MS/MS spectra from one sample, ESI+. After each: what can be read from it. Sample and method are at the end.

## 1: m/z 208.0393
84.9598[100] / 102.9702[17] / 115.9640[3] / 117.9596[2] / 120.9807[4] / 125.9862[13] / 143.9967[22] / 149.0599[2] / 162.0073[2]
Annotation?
Reads as calcium adduct ion (CaC7H10N3O2+). Confidence 0.80. RT = 6.3 min

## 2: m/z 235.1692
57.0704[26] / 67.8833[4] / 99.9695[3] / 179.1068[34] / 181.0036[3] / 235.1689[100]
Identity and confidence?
Mass differences fit C4H8 to 179.1068. Ion C15H23O2+, likely [M+H]+ of C15H22O2; structure open. Confidence 0.84. RT = 6.3 min.
Ranked candidates for C15H22O2 [M+H]+: 3,5-Ditert-butyl-4-hydroxybenzaldehyde, CC(C)(C)c1cc(C=O)cc(C(C)(C)C)c1O, p=0.26; 1-(4-butoxyphenyl)pentan-1-one, CCCCOc1ccc(C(=O)CCCC)cc1, p=0.07; 3,5-Di-tert-butylsalicylaldehyde, CC(C)(C)c1cc(C=O)c(O)c(C(C)(C)C)c1, p=0.07; none of these, p=0.60

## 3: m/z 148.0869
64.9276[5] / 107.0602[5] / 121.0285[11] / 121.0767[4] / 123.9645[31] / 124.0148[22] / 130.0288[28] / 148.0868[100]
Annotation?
Mass differences fit HCN to 121.0767. Tentative composition C8H10N3+. This scan alone may not settle the call. RT = 6.3 min

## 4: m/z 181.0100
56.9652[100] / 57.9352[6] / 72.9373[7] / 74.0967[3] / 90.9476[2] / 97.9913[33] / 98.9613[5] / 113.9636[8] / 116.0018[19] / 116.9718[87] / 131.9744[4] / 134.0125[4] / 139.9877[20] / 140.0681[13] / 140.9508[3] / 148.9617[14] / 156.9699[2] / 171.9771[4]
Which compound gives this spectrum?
Likely inorganic or metal-containing ion. Confidence 0.80. RT = 6.2 min

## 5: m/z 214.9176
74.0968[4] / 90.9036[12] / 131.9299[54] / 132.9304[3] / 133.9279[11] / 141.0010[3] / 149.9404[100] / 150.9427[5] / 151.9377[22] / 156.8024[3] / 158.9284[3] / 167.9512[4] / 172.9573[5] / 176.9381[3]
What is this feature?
Likely inorganic or metal-containing ion. Confidence 0.80. RT = 6.3 min

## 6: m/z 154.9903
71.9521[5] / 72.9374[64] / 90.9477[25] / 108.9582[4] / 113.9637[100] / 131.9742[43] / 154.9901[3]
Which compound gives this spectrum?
Likely inorganic or metal-containing ion. Confidence 0.80. RT = 6.4 min

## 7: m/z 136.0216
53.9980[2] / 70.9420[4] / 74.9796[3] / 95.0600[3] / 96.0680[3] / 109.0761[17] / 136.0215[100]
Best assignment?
No formula scored well. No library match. RT = 6.4 min

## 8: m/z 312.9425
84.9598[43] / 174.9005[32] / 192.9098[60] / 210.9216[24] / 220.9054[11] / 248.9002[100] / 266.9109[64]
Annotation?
Likely inorganic or metal-containing ion. Confidence 0.80. RT = 6.2 min

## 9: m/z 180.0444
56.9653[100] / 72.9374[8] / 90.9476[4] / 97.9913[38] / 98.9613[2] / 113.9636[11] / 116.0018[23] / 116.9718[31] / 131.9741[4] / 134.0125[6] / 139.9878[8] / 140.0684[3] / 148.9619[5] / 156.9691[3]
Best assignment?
Reads as calcium adduct ion (CaC6H10N3O+). Confidence 0.94. RT = 6.2 min

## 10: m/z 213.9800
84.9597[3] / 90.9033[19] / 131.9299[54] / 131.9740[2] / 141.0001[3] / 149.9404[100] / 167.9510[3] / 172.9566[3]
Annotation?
Likely inorganic or metal-containing ion. Confidence 0.80. RT = 6.4 min

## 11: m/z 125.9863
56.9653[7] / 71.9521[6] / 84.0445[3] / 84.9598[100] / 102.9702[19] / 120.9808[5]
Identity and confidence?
Reads as calcium adduct ion (CaC3H4NO2+). Confidence 0.65. RT = 6.4 min

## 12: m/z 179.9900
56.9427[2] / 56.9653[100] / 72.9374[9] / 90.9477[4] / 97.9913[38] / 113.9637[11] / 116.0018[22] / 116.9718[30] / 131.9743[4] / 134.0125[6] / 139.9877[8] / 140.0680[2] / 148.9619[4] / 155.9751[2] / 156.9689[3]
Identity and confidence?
Likely inorganic or metal-containing ion. Confidence 0.80. RT = 6.1 min

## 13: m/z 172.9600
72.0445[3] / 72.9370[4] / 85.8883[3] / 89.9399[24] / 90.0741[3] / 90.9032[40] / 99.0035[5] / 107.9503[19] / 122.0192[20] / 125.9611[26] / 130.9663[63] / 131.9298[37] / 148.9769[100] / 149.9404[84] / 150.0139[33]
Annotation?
Likely inorganic or metal-containing ion. Confidence 0.80. RT = 6.4 min

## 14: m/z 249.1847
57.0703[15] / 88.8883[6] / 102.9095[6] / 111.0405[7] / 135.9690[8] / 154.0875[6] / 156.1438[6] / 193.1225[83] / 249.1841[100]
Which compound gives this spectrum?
Mass differences fit C4H8 to 193.1225. [M+H]+ of C16H24O2; best candidate, uncertain: 3',5'-Bis(tert-butyl)-4'-hydroxyacetophenone, CC(=O)c1cc(C(C)(C)C)c(O)c(C(C)(C)C)c1. Confidence 0.51. RT = 6.3 min.
Ranked candidates for C16H24O2 [M+H]+: 3',5'-Bis(tert-butyl)-4'-hydroxyacetophenone, CC(=O)c1cc(C(C)(C)C)c(O)c(C(C)(C)C)c1, p=0.51; butyl 4-tert-butyl-3-methylbenzoate, CCCCOC(=O)c1ccc(C(C)(C)C)c(C)c1, p=0.04; none of these, p=0.45

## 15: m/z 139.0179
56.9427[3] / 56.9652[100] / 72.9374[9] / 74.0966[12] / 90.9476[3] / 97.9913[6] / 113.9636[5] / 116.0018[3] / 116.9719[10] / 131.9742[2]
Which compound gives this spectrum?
Likely inorganic or metal-containing ion. Confidence 0.80. RT = 6.4 min

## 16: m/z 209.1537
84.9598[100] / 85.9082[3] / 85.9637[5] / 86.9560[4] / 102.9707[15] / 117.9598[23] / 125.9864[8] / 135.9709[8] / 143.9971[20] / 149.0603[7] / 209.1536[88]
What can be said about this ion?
Ion formula C13H21O2+; adduct and structure open. This scan alone may not settle the call. Some main peaks are unassigned, so the spectrum may be mixed. RT = 6.2 min

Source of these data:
Mass spectrometer: Q Exactive
Study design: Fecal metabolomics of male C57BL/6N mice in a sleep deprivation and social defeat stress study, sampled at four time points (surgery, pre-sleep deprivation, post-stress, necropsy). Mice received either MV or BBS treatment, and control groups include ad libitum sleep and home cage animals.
Run type: blank
Method: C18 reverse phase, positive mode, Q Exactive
Study: ONR Primary - Stool
Keywords: sleep, GNPS, ONR, Stool, Metabolomics
